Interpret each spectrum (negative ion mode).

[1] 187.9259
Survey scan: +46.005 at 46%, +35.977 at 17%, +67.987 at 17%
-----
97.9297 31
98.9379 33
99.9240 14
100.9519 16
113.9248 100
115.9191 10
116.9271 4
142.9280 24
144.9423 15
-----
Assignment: Reads as inorganic or metal-containing ion. (p = 0.80). Elutes at 0.1 min. Energy setting: 21.5.

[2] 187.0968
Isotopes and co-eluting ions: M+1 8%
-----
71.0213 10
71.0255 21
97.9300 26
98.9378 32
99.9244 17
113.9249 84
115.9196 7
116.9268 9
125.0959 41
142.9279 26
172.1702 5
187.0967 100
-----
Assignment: No formula scored well. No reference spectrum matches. Elutes at 0.1 min. Energy setting: 21.5.

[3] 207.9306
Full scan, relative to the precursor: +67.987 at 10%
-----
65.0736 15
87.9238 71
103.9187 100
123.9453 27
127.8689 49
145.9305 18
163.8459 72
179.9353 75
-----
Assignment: Reads as inorganic or metal-containing ion. (p = 0.80). Elutes at 0.1 min. Energy setting: 21.5.

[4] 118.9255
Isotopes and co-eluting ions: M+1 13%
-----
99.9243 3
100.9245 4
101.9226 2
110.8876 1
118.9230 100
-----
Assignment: Reads as inorganic or metal-containing ion. (p = 0.80). Elutes at 0.1 min. Energy setting: 21.5.

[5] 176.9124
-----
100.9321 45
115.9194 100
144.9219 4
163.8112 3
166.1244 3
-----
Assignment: Reads as inorganic or metal-containing ion. This scan alone may not settle the call. (p = 0.78). Elutes at 0.1 min. Energy setting: 21.5.

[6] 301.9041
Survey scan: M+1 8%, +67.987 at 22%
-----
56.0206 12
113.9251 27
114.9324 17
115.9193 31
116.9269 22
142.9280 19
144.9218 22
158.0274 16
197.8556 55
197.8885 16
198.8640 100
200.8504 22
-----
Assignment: Reads as inorganic or metal-containing ion. (p = 0.80). Elutes at 0.1 min. Energy setting: 21.5.

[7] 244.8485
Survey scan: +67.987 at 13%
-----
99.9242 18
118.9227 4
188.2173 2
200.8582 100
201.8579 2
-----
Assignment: Reads as inorganic or metal-containing ion. This scan alone may not settle the call. (p = 0.78). Elutes at 0.1 min. Energy setting: 21.5.

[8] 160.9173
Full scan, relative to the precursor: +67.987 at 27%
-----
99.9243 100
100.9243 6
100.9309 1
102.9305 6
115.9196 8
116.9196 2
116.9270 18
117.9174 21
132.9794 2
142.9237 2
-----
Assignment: Reads as inorganic or metal-containing ion. (p = 0.80). Elutes at 0.1 min. Energy setting: 21.5.

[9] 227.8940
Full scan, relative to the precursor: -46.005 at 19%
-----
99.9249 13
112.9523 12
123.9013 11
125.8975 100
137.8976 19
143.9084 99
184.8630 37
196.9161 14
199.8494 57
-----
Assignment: Reads as inorganic or metal-containing ion. (p = 0.80). Elutes at 0.1 min. Energy setting: 21.5.

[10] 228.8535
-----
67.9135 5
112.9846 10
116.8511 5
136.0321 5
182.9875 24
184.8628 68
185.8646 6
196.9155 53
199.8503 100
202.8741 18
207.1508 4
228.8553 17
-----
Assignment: Reads as inorganic or metal-containing ion. (p = 0.80) The spectrum may be mixed. Elutes at 0.1 min. Energy setting: 21.5.

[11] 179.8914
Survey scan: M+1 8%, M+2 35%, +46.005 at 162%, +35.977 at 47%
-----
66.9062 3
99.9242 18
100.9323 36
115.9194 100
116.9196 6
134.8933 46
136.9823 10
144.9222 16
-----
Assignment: Reads as inorganic or metal-containing ion. (p = 0.80). Elutes at 0.1 min. Energy setting: 21.5.

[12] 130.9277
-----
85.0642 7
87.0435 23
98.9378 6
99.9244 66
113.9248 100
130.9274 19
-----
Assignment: Reads as inorganic or metal-containing ion. (p = 0.80). Elutes at 0.1 min. Energy setting: 21.5.

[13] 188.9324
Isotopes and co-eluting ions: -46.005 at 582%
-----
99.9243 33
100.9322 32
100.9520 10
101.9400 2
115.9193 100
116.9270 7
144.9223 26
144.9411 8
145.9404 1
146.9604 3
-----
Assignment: Reads as inorganic or metal-containing ion. (p = 0.80). Elutes at 0.1 min. Energy setting: 21.5.

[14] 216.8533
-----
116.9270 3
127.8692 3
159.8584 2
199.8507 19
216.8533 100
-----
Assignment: Reads as inorganic or metal-containing ion. (p = 0.65). Elutes at 0.1 min. Energy setting: 21.5.

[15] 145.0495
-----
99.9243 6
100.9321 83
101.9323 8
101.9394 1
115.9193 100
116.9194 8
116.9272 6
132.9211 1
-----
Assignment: Reads as inorganic or metal-containing ion. (p = 0.80) The spectrum may be mixed. Elutes at 0.1 min. Energy setting: 21.5.

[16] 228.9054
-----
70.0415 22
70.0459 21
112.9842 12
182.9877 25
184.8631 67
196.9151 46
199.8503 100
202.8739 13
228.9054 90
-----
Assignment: Reads as inorganic or metal-containing ion. This scan alone may not settle the call. (p = 0.78) The spectrum may be mixed. Elutes at 0.1 min. Energy setting: 21.5.

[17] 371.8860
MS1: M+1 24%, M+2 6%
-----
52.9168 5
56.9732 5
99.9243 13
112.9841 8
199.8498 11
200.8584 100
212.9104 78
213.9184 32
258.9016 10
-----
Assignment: Reads as inorganic or metal-containing ion. (p = 0.80). Elutes at 0.1 min. Energy setting: 21.5.

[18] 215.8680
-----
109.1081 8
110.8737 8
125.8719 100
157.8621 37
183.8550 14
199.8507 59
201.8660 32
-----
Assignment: Reads as inorganic or metal-containing ion. (p = 0.80). Elutes at 0.1 min. Energy setting: 21.5.

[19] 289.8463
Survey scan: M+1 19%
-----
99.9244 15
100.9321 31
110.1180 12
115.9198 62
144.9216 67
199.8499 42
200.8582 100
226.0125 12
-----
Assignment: Reads as inorganic or metal-containing ion. (p = 0.80). Elutes at 0.1 min. Energy setting: 21.5.

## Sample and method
Species: Solanum lycopersicum
Instrument: Thermo Q Exactive Plus Orbitrap
This injection: treatment: control (no waterlogging); material: roots; method: C30 reversed phase, negative mode; strain: Moneymaker; extract: isopropanol/chloroform/methanol lipid extraction; chromatography: Reversed phase; Thermo Accucore C30 (150 x 2.1mm,2.6um)
Title: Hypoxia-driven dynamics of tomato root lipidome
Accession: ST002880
